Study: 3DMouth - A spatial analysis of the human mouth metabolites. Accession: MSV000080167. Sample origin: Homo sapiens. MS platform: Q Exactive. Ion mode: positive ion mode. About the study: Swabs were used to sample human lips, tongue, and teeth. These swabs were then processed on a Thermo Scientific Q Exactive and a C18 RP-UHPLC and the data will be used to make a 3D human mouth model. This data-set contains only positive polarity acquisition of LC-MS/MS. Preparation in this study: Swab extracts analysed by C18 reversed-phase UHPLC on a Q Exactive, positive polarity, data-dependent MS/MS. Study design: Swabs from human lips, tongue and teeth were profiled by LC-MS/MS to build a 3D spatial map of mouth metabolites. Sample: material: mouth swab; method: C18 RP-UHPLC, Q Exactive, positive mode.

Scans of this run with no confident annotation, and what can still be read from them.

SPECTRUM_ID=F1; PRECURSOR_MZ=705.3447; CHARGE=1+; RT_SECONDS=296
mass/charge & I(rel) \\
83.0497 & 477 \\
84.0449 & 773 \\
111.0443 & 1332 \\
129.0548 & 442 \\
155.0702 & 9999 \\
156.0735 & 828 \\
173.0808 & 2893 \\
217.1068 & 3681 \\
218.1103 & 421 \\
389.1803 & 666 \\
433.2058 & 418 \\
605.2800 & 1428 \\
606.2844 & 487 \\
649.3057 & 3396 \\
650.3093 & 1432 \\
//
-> By mass alone: 84.0449 C4H6NO+. Candidate ion formulas, none certain: C32H53N2O15+ (92% of fragment height).

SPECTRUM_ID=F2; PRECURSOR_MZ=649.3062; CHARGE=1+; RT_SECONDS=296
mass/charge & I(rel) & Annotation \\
83.0497 & 735 & C5H7O+ \\
111.0443 & 1732 & C6H7O2+ \\
127.0754 & 475 & C7H11O2+ \\
155.0701 & 9999 &  \\
156.0735 & 846 &  \\
173.0807 & 2326 & C8H13O4+ \\
217.1068 & 2883 & C10H17O5+ \\
605.2805 & 424 & C28H45O14+ loss of C2H4O \\
649.3057 & 1684 & C30H49O15+ precursor \\
//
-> Best ion formula, uncertain: C30H49O15+. Estimated probability 0.66.
Structure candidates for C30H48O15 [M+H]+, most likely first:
O=C1CCCCC(=O)OCCOCCOC(=O)CCCCC(=O)OCCOCCOC(=O)CCCCC(=O)OCCOCCO1 (in silico) (0.22)
none of these (0.78)

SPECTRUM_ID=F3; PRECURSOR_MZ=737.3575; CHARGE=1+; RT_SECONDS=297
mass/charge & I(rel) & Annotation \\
83.0497 & 652 & C5H7O+ \\
87.0922 & 455 &  \\
89.0602 & 463 & C4H9O2+ \\
89.0714 & 1103 &  \\
90.0554 & 572 &  \\
111.0443 & 1417 & C6H7O2+ \\
129.0547 & 533 & C6H9O3+ \\
155.0701 & 9999 &  \\
156.0734 & 961 &  \\
173.0808 & 3137 & C8H13O4+ \\
217.1069 & 2946 & C10H17O5+ \\
261.1330 & 545 & C12H21O6+ \\
389.1800 & 513 & C18H29O9+ \\
433.2064 & 515 & C20H33O10+ \\
649.3059 & 1179 & C30H49O15+ loss of C4H8O2 \\
650.3088 & 486 &  \\
//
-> Best ion formula, uncertain: C34H57O17+. Another ion of the same compound would help confirm this. Estimated probability 0.57.

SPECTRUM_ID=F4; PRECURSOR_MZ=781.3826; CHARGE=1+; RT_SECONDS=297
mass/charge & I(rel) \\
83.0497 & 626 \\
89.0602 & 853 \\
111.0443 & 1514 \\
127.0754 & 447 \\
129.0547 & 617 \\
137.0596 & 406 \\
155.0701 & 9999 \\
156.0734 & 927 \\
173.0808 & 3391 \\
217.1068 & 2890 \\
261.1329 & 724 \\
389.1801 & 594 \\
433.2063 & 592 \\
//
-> By mass alone: 89.0602 C4H9O2+, 83.0497 C5H7O+.

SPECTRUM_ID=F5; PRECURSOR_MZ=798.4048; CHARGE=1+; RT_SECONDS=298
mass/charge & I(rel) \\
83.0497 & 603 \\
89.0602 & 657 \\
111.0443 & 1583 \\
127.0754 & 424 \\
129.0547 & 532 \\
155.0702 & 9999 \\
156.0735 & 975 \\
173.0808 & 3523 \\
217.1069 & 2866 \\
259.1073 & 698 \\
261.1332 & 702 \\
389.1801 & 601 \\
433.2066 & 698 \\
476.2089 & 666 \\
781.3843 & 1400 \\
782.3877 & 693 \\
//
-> By mass alone: 89.0602 C4H9O2+, 83.0497 C5H7O+.

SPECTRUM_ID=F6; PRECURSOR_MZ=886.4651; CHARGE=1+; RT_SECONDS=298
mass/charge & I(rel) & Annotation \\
83.0497 & 640 & C5H7O+ \\
89.0602 & 1245 & C4H9O2+ \\
111.0443 & 1627 & C6H7O2+ \\
133.0859 & 607 &  \\
137.0597 & 614 & C8H9O2+ \\
155.0701 & 9999 &  \\
156.0734 & 853 &  \\
173.0807 & 3647 & C8H13O4+ \\
199.0963 & 479 & C10H15O4+ \\
217.1068 & 2929 & C10H17O5+ \\
261.1329 & 1018 & C12H21O6+ \\
389.1802 & 657 & C18H29O9+ \\
433.2065 & 738 & C20H33O10+ \\
869.4368 & 732 & C40H69O20+ loss of NH3 \\
//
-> Best ion formula, uncertain: C40H72NO20+. Estimated probability 0.84.

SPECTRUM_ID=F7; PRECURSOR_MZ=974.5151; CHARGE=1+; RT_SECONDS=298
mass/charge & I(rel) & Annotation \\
83.0497 & 570 & C5H7O+ \\
89.0602 & 1692 & C4H9O2+ \\
111.0443 & 1560 & C6H7O2+ \\
127.0754 & 416 & C7H11O2+ \\
129.0547 & 501 & C6H9O3+ \\
133.0859 & 931 &  \\
137.0597 & 714 & C8H9O2+ \\
155.0701 & 9999 &  \\
156.0735 & 810 &  \\
173.0808 & 3857 & C8H13O4+ \\
181.0857 & 436 & C10H13O3+ \\
199.0963 & 624 & C10H15O4+ \\
217.1068 & 3015 & C10H17O5+ \\
261.1329 & 1219 & C12H21O6+ \\
389.1801 & 662 & C18H29O9+ \\
433.2065 & 746 & C20H33O10+ \\
//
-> Best ion formula, uncertain: C44H80NO22+. Estimated probability 0.85.

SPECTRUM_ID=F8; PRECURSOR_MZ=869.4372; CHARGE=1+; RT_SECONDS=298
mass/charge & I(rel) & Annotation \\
83.0497 & 699 & C5H7O+ \\
89.0602 & 1302 & C4H9O2+ \\
111.0443 & 1771 & C6H7O2+ \\
127.0754 & 504 & C7H11O2+ \\
129.0547 & 482 & C6H9O3+ \\
133.0859 & 591 &  \\
137.0597 & 574 & C8H9O2+ \\
155.0702 & 9999 &  \\
156.0734 & 826 &  \\
173.0808 & 3418 & C8H13O4+ \\
199.0964 & 481 & C10H15O4+ \\
217.1069 & 2802 & C10H17O5+ \\
261.1331 & 918 & C12H21O6+ \\
389.1805 & 710 & C18H29O9+ \\
433.2067 & 724 & C20H33O10+ \\
//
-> Best ion formula, uncertain: C40H69O20+. Another ion of the same compound would help confirm this. Estimated probability 0.82.

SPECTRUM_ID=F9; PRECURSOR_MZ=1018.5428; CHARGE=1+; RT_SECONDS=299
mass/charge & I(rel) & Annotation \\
83.0497 & 526 & C5H7O+ \\
89.0602 & 1842 & C4H9O2+ \\
109.0650 & 419 & C7H9O+ \\
111.0443 & 1645 & C6H7O2+ \\
127.0755 & 433 & C7H11O2+ \\
133.0859 & 1005 &  \\
137.0597 & 743 & C8H9O2+ \\
155.0702 & 9999 &  \\
156.0735 & 841 &  \\
173.0808 & 3913 & C8H13O4+ \\
181.0857 & 489 & C10H13O3+ \\
199.0963 & 739 & C10H15O4+ \\
217.1069 & 3086 & C10H17O5+ \\
261.1329 & 1269 & C12H21O6+ \\
389.1803 & 765 & C18H29O9+ \\
433.2065 & 782 & C20H33O10+ \\
477.2325 & 414 & C22H37O11+ \\
//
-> Best ion formula, uncertain: C46H84NO23+. Estimated probability 0.58.

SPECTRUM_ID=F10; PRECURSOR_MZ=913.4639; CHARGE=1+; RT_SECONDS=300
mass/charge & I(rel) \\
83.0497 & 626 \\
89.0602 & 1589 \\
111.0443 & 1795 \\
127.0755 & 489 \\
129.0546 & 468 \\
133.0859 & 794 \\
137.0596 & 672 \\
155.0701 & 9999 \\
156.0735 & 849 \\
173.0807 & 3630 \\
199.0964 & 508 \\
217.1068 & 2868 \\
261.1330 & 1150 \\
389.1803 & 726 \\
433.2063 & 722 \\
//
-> By mass alone: 89.0602 C4H9O2+, 83.0497 C5H7O+. Often a marker: 89.0602 (polyethylene glycol unit); isomers are possible.

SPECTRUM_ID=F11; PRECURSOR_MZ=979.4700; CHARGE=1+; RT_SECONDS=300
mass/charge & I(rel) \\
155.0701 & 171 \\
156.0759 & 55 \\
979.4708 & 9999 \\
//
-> Best ion formula, uncertain: C44H76NaO22+. Another ion of the same compound would help confirm this. Estimated probability 0.83.

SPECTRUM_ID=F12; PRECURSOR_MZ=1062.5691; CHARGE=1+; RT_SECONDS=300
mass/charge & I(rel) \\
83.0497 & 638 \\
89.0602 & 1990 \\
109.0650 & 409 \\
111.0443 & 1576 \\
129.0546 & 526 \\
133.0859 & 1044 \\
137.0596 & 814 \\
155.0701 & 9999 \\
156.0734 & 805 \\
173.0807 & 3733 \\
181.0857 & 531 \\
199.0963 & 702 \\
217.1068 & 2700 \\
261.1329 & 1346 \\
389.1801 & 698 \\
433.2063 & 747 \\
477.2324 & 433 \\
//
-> By mass alone: 89.0602 C4H9O2+, 83.0497 C5H7O+. Often a marker: 89.0602 (polyethylene glycol unit); isomers are possible.

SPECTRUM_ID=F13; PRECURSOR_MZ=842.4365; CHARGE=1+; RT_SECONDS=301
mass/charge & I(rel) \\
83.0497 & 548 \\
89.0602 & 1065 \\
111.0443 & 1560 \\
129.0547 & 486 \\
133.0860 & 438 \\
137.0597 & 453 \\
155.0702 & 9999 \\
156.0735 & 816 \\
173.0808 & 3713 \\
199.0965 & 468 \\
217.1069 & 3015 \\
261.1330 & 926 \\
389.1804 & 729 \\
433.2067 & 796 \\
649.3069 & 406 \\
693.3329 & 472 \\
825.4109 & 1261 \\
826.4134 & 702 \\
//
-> Precursor loses NH3 to 825.4109. By mass alone: 89.0602 C4H9O2+, 83.0497 C5H7O+.

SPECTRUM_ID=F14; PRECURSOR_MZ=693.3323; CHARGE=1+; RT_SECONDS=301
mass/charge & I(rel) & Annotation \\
83.0497 & 668 & C5H7O+ \\
111.0443 & 1783 & C6H7O2+ \\
127.0755 & 486 & C7H11O2+ \\
129.0547 & 516 & C6H9O3+ \\
155.0702 & 9999 &  \\
156.0735 & 866 &  \\
173.0808 & 2754 & C8H13O4+ \\
217.1069 & 2739 & C10H17O5+ \\
261.1330 & 839 & C12H21O6+ \\
389.1805 & 405 & C18H29O9+ \\
433.2066 & 733 & C20H33O10+ \\
693.3317 & 871 & C32H53O16+ precursor \\
//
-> C32H53O16+; most likely C32H52O16 as [M+H]+. No structure assigned. Estimated probability 0.77.

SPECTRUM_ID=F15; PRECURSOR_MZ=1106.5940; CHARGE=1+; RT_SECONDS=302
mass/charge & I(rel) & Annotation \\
83.0497 & 599 & C5H7O+ \\
89.0602 & 2313 & C4H9O2+ \\
109.0651 & 422 & C7H9O+ \\
111.0443 & 1603 & C6H7O2+ \\
127.0753 & 444 & C7H11O2+ \\
129.0546 & 560 & C6H9O3+ \\
133.0859 & 1178 &  \\
137.0596 & 843 & C8H9O2+ \\
155.0701 & 9999 &  \\
156.0735 & 842 &  \\
173.0807 & 3779 & C8H13O4+ \\
181.0857 & 531 & C10H13O3+ \\
199.0963 & 778 & C10H15O4+ \\
217.1068 & 2768 & C10H17O5+ \\
261.1330 & 1424 & C12H21O6+ \\
389.1804 & 610 & C18H29O9+ \\
433.2066 & 781 & C20H33O10+ \\
477.2319 & 413 &  \\
//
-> C50H92NO25+; most likely C50H88O25 as [M+NH4]+. No structure assigned. Estimated probability 0.77.

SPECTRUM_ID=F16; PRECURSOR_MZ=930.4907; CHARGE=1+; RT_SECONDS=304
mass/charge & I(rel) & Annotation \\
83.0497 & 569 & C5H7O+ \\
89.0602 & 1393 & C4H9O2+ \\
111.0456 & 1625 &  \\
127.0770 & 427 &  \\
129.0563 & 477 &  \\
133.0859 & 699 &  \\
137.0614 & 741 &  \\
155.0701 & 9999 &  \\
156.0736 & 820 &  \\
173.0808 & 3852 & C8H13O4+ \\
199.0994 & 727 &  \\
217.1068 & 2959 & C10H17O5+ \\
218.1138 & 438 &  \\
261.1332 & 1031 & C12H21O6+ \\
389.1804 & 608 & C18H29O9+ \\
433.2070 & 737 & C20H33O10+ \\
649.3074 & 401 & C30H49O15+ \\
693.3313 & 440 & C32H53O16+ \\
913.4639 & 579 & C42H73O21+ loss of NH3 \\
914.4651 & 404 & C41H72NO21+ loss of CH4 \\
//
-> Best ion formula, uncertain: C42H76NO21+. Estimated probability 0.58.

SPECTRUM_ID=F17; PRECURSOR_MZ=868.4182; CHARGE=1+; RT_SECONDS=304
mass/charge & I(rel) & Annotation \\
83.0496 & 724 & C5H7O+ \\
101.0601 & 652 & C5H9O2+ \\
111.0443 & 3820 & C6H7O2+ \\
129.0547 & 1565 & C6H9O3+ \\
155.0701 & 9999 &  \\
156.0734 & 803 &  \\
173.0807 & 5219 & C8H13O4+ \\
174.0840 & 415 &  \\
185.0807 & 1786 & C9H13O4+ \\
217.1068 & 3850 & C10H17O5+ \\
229.1067 & 1167 & C11H17O5+ \\
261.1332 & 631 & C12H21O6+ \\
345.1542 & 441 & C16H25O8+ \\
389.1803 & 923 & C18H29O9+ \\
401.1801 & 2912 & C19H29O9+ \\
402.1832 & 688 &  \\
433.2062 & 1971 & C20H33O10+ \\
434.2096 & 477 &  \\
617.2798 & 783 & C29H45O14+ \\
833.3776 & 983 & C39H61O19+ loss of H2O + NH3 \\
834.3821 & 555 & C38H60NO19+ loss of CH6O \\
851.3893 & 521 & C39H63O20+ loss of NH3 \\
//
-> Best ion formula, uncertain: C39H66NO20+. Estimated probability 0.85.

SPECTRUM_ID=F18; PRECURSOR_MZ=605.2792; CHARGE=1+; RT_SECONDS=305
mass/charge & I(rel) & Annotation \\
83.0497 & 805 & C5H7O+ \\
111.0443 & 1929 & C6H7O2+ \\
123.0918 & 409 &  \\
127.0754 & 465 & C7H11O2+ \\
129.0547 & 643 & C6H9O3+ \\
149.0710 & 466 &  \\
155.0702 & 9999 &  \\
156.0735 & 941 &  \\
173.0808 & 4692 & C8H13O4+ \\
174.0840 & 442 &  \\
199.0963 & 606 & C10H15O4+ \\
217.1069 & 4519 & C10H17O5+ \\
218.1102 & 562 &  \\
389.1801 & 613 & C18H29O9+ \\
433.2064 & 550 & C20H33O10+ \\
605.2795 & 1506 & C28H45O14+ precursor \\
//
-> C28H45O14+; most likely C28H44O14 as [M+H]+. No structure assigned. Estimated probability 0.71.

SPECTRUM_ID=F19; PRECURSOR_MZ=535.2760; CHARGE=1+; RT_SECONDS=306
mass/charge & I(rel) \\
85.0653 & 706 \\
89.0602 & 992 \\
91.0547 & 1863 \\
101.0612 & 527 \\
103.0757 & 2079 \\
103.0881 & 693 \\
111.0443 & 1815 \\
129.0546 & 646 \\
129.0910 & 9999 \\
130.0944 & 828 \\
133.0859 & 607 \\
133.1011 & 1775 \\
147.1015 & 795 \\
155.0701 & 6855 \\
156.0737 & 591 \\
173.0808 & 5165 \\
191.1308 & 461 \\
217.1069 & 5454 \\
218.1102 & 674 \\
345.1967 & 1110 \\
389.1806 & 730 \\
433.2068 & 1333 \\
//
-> Candidate ion formulas, none certain: C25H43O12+ (87% of fragment height). If right, neutral C25H42O12, [M+H]+. If C25H43O12+: main product ions: 433.2068 C20H33O10+, 389.1806 C18H29O9+, 217.1069 C10H17O5+, 173.0808 C8H13O4+, 147.1015 C7H15O3+, 129.0910 C7H13O2+, 129.0546 C6H9O3+, 111.0443 C6H7O2+, 103.0757 C5H11O2+, 91.0547 C7H7+, 89.0602 C4H9O2+, 85.0653 C5H9O+.

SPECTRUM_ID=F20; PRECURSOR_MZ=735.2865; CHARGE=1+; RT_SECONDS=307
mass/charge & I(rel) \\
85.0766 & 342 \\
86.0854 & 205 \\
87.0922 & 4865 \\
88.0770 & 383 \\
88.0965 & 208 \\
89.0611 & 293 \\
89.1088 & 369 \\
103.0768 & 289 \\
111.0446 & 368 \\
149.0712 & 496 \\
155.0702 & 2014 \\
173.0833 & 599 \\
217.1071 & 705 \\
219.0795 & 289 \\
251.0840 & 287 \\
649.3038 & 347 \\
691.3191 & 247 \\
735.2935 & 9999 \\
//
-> By mass alone: 111.0446 C6H7O2+, 87.0922 C4H11N2+, 85.0766 C4H9N2+.

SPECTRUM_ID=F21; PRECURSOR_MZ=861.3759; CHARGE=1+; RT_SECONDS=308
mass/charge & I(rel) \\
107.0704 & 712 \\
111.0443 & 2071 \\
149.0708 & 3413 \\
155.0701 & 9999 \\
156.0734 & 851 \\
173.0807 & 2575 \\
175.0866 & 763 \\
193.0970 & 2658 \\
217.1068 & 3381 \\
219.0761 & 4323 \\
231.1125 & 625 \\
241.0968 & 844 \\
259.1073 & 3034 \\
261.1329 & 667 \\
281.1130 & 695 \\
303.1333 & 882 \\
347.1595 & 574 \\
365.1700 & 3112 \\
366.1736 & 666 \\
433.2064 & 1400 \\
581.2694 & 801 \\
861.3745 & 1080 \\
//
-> By mass alone: 107.0704 C4H11O3+.

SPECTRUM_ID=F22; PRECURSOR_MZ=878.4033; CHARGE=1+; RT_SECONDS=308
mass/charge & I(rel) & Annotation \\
111.0443 & 2107 & C6H7O2+ \\
149.0709 & 3503 & C8H9N2O+ \\
155.0702 & 9999 &  \\
156.0737 & 847 &  \\
173.0808 & 2954 & C8H13O4+ \\
175.0867 & 833 &  \\
193.0972 & 2929 & C10H13N2O2+ \\
217.1069 & 3916 & C10H17O5+ \\
219.0762 & 4572 & C11H11N2O3+ \\
231.1128 & 751 & C13H15N2O2+ \\
241.0969 & 875 & C14H13N2O2+ \\
259.1075 & 3520 & C14H15N2O3+ \\
261.1332 & 802 & C12H21O6+ \\
281.1130 & 803 & C13H17N2O5+ \\
303.1337 & 878 & C16H19N2O4+ \\
347.1592 & 691 &  \\
365.1702 & 3286 &  \\
366.1735 & 759 &  \\
433.2064 & 1708 &  \\
581.2709 & 811 &  \\
861.3748 & 3628 & C41H57N4O16+ loss of NH3 \\
862.3795 & 2384 &  \\
//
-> Best ion formula, uncertain: C41H60N5O16+. Estimated probability 0.58.
